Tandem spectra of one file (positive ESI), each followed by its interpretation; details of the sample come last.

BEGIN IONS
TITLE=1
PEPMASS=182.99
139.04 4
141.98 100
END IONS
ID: Reads as inorganic or metal-containing ion. A better scan would help confirm this. It comes off at 2.5 min. Collision energy 35.

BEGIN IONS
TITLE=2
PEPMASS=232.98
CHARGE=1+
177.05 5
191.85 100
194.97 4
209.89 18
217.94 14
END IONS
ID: Reads as inorganic or metal-containing ion. It comes off at 2.5 min. Collision energy 35.

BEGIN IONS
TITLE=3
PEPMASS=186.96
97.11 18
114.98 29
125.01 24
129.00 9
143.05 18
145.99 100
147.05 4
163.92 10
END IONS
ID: Reads as inorganic or metal-containing ion. A better scan would help confirm this. It comes off at 2.6 min. Collision energy 35.

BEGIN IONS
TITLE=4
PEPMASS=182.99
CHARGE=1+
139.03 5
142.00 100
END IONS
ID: Reads as inorganic or metal-containing ion. A better scan would help confirm this. It comes off at 2.6 min. Collision energy 35.

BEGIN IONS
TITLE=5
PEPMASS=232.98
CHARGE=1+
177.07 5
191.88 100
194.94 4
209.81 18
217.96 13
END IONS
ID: Reads as inorganic or metal-containing ion. A better scan would help confirm this. It comes off at 2.6 min. Collision energy 35.

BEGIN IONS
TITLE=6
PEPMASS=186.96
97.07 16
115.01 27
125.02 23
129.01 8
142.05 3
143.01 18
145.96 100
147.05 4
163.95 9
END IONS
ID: Reads as inorganic or metal-containing ion. A better scan would help confirm this. It comes off at 2.6 min. Collision energy 35.

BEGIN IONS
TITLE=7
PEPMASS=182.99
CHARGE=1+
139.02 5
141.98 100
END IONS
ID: Reads as inorganic or metal-containing ion. A better scan would help confirm this. It comes off at 2.6 min. Collision energy 35.

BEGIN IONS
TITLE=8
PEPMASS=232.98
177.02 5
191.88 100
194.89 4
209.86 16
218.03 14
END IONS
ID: Reads as inorganic or metal-containing ion. It comes off at 2.6 min. Collision energy 35.

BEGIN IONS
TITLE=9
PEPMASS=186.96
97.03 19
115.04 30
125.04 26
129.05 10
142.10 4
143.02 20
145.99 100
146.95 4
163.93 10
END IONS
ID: Reads as inorganic or metal-containing ion. A better scan would help confirm this. It comes off at 2.6 min. Collision energy 35.

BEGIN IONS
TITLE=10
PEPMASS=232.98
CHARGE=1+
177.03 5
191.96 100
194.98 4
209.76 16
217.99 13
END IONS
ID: Reads as inorganic or metal-containing ion. It comes off at 2.7 min. Collision energy 35.

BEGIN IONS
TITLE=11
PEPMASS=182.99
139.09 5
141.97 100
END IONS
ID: Reads as inorganic or metal-containing ion. A better scan would help confirm this. It comes off at 2.7 min. Collision energy 35.

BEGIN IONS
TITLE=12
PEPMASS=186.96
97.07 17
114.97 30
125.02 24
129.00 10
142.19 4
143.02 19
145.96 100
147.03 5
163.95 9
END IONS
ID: Reads as inorganic or metal-containing ion. A better scan would help confirm this. It comes off at 2.7 min. Collision energy 35.

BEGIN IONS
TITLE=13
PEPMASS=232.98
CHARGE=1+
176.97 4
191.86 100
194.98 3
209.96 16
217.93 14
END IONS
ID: Reads as inorganic or metal-containing ion. A better scan would help confirm this. It comes off at 2.7 min. Collision energy 35.

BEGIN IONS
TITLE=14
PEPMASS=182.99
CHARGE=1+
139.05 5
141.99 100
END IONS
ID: Reads as inorganic or metal-containing ion. A better scan would help confirm this. It comes off at 2.7 min. Collision energy 35.

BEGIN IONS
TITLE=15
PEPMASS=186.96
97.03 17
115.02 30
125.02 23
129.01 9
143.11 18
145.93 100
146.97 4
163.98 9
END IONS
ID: Reads as inorganic or metal-containing ion. A better scan would help confirm this. It comes off at 2.7 min. Collision energy 35.

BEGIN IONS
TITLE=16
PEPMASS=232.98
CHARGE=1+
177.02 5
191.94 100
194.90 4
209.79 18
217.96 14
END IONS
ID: Reads as inorganic or metal-containing ion. It comes off at 2.7 min. Collision energy 35.

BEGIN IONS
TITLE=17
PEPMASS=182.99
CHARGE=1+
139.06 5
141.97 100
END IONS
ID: Reads as inorganic or metal-containing ion. A better scan would help confirm this. It comes off at 2.7 min. Collision energy 35.

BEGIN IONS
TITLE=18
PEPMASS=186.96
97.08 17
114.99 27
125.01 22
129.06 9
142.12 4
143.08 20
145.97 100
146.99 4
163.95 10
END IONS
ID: Reads as inorganic or metal-containing ion. A better scan would help confirm this. It comes off at 2.8 min. Collision energy 35.

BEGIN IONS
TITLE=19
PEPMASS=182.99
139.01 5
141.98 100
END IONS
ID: Reads as inorganic or metal-containing ion. A better scan would help confirm this. It comes off at 2.8 min. Collision energy 35.

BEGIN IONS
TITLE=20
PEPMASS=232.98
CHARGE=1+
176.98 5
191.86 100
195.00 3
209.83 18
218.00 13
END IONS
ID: Reads as inorganic or metal-containing ion. It comes off at 2.8 min. Collision energy 35.

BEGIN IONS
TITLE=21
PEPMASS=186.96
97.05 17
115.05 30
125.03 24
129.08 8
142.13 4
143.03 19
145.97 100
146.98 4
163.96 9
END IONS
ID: Reads as inorganic or metal-containing ion. A better scan would help confirm this. It comes off at 2.8 min. Collision energy 35.

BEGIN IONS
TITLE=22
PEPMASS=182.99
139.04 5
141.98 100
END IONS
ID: Reads as inorganic or metal-containing ion. It comes off at 2.8 min. Collision energy 35.

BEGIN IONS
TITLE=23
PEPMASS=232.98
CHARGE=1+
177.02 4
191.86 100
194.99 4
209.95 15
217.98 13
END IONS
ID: Reads as inorganic or metal-containing ion. It comes off at 2.8 min. Collision energy 35.

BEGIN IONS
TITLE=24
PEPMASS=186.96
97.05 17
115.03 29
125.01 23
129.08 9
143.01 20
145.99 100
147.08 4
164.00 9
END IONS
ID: Reads as inorganic or metal-containing ion. A better scan would help confirm this. It comes off at 2.8 min. Collision energy 35.

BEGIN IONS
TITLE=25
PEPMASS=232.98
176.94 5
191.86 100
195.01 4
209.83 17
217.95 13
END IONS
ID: Reads as inorganic or metal-containing ion. It comes off at 2.9 min. Collision energy 35.

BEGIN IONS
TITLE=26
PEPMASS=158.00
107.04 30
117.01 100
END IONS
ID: Reads as inorganic or metal-containing ion. A better scan would help confirm this. It comes off at 2.9 min. Collision energy 35.

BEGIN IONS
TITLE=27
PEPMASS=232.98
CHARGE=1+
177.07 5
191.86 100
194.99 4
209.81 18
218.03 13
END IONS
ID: Reads as inorganic or metal-containing ion. It comes off at 2.9 min. Collision energy 35.

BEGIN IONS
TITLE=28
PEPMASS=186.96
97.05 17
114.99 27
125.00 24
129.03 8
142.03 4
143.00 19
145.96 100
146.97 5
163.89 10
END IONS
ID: Reads as inorganic or metal-containing ion. A better scan would help confirm this. It comes off at 2.9 min. Collision energy 35.

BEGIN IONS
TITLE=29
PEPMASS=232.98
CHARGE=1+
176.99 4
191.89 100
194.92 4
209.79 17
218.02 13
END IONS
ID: Reads as inorganic or metal-containing ion. It comes off at 2.9 min. Collision energy 35.

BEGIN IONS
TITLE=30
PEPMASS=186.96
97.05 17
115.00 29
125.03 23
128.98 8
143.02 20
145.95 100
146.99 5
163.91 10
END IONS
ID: Reads as inorganic or metal-containing ion. A better scan would help confirm this. It comes off at 3.0 min. Collision energy 35.

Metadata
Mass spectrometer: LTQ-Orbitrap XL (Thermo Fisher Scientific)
Sample metadata: blank or medium control
Data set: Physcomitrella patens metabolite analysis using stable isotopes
